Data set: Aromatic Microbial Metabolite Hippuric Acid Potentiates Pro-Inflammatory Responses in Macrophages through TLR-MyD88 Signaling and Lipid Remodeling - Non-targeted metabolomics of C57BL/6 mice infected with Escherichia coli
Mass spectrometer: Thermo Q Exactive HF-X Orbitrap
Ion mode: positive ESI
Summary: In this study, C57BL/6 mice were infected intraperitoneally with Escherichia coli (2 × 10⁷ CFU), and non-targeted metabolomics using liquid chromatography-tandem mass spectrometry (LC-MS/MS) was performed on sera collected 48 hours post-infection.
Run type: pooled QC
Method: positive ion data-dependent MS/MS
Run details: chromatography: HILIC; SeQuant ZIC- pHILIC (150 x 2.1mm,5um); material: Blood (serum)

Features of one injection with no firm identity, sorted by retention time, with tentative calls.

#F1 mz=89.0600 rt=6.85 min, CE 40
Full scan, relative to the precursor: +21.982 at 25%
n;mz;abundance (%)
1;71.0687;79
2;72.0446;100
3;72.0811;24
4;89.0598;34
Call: Tentative composition C4H9O2+. Possibly formed in the source.

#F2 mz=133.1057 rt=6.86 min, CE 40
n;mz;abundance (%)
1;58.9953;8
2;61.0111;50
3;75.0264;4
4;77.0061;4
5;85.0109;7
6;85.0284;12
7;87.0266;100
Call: Tentative composition C6H14NO2+. What was isolated is the M+1 isotope of that ion. The spectrum may be mixed.

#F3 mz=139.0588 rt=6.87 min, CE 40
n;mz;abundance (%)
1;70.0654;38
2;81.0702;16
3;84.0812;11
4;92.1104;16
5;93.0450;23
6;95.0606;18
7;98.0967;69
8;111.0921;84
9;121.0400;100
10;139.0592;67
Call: Tentative composition C7H8NO2+. What was isolated is the M+1 isotope of that ion. The spectrum may be mixed.
